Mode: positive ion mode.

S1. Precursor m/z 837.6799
654.6132  12,
778.6049  21 C44H86NNaO6P+ loss of C3H9N,
802.6956  1,
837.6809  100 C47H95N2NaO6P+ precursor
Annotation: A weak lead: SM 42:1;O2, C47H95N2O6P, [M+Na]+. It comes off at 8.4 min.

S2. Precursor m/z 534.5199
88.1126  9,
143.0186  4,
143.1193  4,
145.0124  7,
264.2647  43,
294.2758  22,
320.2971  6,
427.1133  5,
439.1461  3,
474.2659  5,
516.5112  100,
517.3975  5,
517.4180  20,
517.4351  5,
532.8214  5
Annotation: Losses from the precursor: H2O to 516.5112. Fragments with one fitting formula: 88.1126 C5H14N+. No confident formula. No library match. It comes off at 8.4 min.

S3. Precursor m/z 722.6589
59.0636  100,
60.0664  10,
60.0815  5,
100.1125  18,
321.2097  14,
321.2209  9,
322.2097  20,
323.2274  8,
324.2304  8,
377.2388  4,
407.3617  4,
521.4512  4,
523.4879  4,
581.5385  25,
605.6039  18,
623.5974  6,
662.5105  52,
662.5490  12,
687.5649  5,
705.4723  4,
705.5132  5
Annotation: Fragments with one fitting formula: 100.1125 C6H14N+, 60.0815 C3H10N+. No confident formula. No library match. It comes off at 8.4 min.

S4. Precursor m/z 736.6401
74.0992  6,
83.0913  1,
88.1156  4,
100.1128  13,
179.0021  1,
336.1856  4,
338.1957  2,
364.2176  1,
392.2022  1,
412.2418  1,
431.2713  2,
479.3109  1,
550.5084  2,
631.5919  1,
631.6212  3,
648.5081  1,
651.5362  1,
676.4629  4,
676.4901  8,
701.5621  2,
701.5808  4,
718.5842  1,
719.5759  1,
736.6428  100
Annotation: Best ion formula, uncertain: C45H86NO6+. This scan alone may not settle the call. It comes off at 8.4 min.

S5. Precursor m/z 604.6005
88.1137  1,
123.1195  2,
236.2366  11 C16H30N+,
252.2643  2,
254.2442  2,
264.2690  46 C18H34N+,
282.2777  7,
574.6008  4,
586.5906  19 C40H76NO+ loss of H2O,
604.6028  100 C40H78NO2+ precursor
Annotation: Best ion formula, uncertain: C40H78NO2+. This scan alone may not settle the call. It comes off at 8.5 min.

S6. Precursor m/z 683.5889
71.0493  2 C4H7O+,
88.1139  1,
95.0932  1,
263.2336  1 C13H31N2O3+,
264.2353  2,
265.2435  2,
382.3069  4,
383.3147  4 C23H43O4+,
384.3196  9,
385.3259  13,
386.3227  5,
386.3446  2,
407.3160  3,
408.3186  8,
409.3199  18 C24H43NO4+•,
410.3166  5,
410.3374  5,
440.3723  1,
465.3978  1,
466.4005  5,
494.4193  2 C30H56NO4+,
576.5038  6,
577.5058  12 C36H67NO4+•,
578.5190  26 C39H66N2O+•,
579.5306  1,
683.5907  100 C40H79N2O6+ precursor
Annotation: Best ion formula, uncertain: C40H79N2O6+. This ion alone may not settle the call. It comes off at 8.5 min.

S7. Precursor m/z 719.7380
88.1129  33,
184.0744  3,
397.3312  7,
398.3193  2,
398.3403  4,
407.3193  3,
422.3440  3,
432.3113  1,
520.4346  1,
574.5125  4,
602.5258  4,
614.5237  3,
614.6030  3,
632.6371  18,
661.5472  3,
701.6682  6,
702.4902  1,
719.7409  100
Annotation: Fragments with one fitting formula: 88.1129 C5H14N+. Candidate ion formulas, none certain: C47H95N2O2+, score 0.09. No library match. It comes off at 8.6 min.

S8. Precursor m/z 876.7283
88.1132  1,
293.2106  11 C18H29O3+,
339.2585  1,
547.4796  1,
549.4860  26 C35H65O4+,
575.5016  1,
575.5165  1,
577.4500  13,
577.5178  4 C37H69O4+,
603.4624  36 C37H63O6+,
603.5311  3,
605.4763  14 C37H65O6+,
613.4891  2,
631.4926  20 C39H67O6+,
712.5462  1,
789.6345  1,
823.7004  3 C50H95O8+ loss of C3H3N,
825.6768  2,
825.7094  2,
841.7005  9,
859.7038  9 C53H95O8+ loss of NH3,
876.7264  100 C53H98NO8+ precursor
Annotation: Best ion formula, uncertain: C53H98NO8+. It comes off at 8.6 min.

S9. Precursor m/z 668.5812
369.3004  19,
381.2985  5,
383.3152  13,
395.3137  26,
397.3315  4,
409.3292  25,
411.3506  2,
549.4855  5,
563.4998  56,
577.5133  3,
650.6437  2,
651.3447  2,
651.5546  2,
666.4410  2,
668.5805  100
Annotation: Best ion formula, uncertain: C40H78NO6+. This scan alone may not settle the call. It comes off at 8.6 min.

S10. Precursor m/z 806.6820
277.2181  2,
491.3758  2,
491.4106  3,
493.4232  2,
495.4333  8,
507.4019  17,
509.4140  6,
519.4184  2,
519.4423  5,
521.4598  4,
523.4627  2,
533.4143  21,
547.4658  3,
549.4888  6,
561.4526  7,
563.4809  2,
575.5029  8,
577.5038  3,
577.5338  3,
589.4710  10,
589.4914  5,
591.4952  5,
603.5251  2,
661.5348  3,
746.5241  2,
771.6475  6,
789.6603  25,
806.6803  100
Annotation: Losses from the precursor: NH3 to 789.6603, H2O + NH3 to 771.6475. No confident formula. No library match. It comes off at 8.6 min.

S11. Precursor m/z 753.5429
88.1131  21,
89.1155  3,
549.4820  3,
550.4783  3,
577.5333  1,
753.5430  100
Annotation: Best ion formula, uncertain: C45H78KO6+. This ion alone may not settle the call. It comes off at 8.7 min.

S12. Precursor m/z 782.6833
184.0722  4 C9H12O4+•,
211.2107  1,
311.2281  2,
337.2693  1,
435.3473  2,
435.3633  1,
437.3627  5 C27H49O4+,
461.3580  1,
467.4073  9 C29H55O4+,
485.3626  5,
487.3667  1,
495.4387  12 C31H59O4+,
509.4162  18,
523.4667  8,
537.4503  27 C33H61O5+,
551.4912  2,
565.4836  27 C35H65O5+,
575.5116  1,
577.5237  1,
593.5122  8 C37H69O5+,
597.4943  4,
599.5059  13,
621.4847  1,
700.5659  1,
722.5505  2,
765.6063  6,
765.6610  3 C47H89O7+ loss of NH3,
782.6721  100
Annotation: Best ion formula, uncertain: C47H92NO7+. It comes off at 8.7 min.

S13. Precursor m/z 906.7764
88.1128  2,
265.2557  1,
277.2161  2 C18H29O2+,
313.2792  1,
491.3700  3 C37H47+,
507.4183  1,
517.4214  1,
575.4786  1,
576.5225  1 C33H70NO6+,
577.5191  20 C37H69O4+,
578.5182  2,
587.5139  1,
589.4791  9,
603.5301  1,
606.4813  1,
607.4867  2,
615.4962  22,
617.5195  1,
631.5001  2,
632.4872  3,
633.4977  2,
633.5214  3,
747.6177  9,
853.6959  1,
853.7372  3,
871.7374  21 C55H99O7+ loss of H2O + NH3,
889.7416  2,
906.7750  100 C55H104NO8+ precursor
Annotation: Best ion formula, uncertain: C55H104NO8+. This scan alone may not settle the call. It comes off at 8.8 min.

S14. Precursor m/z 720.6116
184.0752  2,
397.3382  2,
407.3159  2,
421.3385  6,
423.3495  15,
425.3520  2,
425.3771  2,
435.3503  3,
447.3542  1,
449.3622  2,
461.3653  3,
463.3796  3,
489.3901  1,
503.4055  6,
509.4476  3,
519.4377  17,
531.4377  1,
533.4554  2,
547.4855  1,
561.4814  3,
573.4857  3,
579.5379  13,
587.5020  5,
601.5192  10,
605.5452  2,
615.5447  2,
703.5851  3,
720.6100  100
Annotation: Best ion formula, uncertain: C44H82NO6+. It comes off at 8.8 min.

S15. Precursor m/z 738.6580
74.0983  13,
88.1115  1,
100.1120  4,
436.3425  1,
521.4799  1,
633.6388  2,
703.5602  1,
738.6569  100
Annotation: Fragments with one fitting formula: 100.1120 C6H14N+, 88.1115 C5H14N+. No confident formula. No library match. It comes off at 8.8 min.

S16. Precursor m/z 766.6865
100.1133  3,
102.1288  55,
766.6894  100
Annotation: Best ion formula, uncertain: C47H92NO6+. This scan alone may not settle the call. It comes off at 8.8 min.

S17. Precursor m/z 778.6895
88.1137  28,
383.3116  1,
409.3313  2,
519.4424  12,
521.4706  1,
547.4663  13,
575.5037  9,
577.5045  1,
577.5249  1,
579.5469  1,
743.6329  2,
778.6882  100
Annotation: Ion formula C48H92NO6+; adduct and structure open. It comes off at 8.8 min.

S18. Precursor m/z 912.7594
573.4877  5 C37H65O4+,
595.4644  5,
597.4886  13 C39H65O4+,
599.4978  10,
615.4887  8 C38H65NO5+•,
616.5001  3,
617.5157  3 C39H69O5+,
859.7177  3 C57H95O5+ loss of 2 H2O + NH3,
877.7260  72 C57H97O6+ loss of H2O + NH3,
894.7418  2,
895.7278  4,
895.7687  2,
912.7481  100
Annotation: Best ion formula, uncertain: C57H102NO7+. It comes off at 8.8 min.

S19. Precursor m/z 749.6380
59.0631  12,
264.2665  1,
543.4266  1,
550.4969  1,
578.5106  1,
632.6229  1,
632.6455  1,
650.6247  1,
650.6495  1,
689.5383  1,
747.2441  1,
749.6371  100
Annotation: Ion formula C45H85N2O6+; adduct and structure open. This ion alone may not settle the call. It comes off at 8.9 min.

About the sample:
Organism: Homo sapiens
Sample metadata: treatment: one hour after acute exercise; method: QTOF positive mode; material: subcutaneous adipose tissue
Study: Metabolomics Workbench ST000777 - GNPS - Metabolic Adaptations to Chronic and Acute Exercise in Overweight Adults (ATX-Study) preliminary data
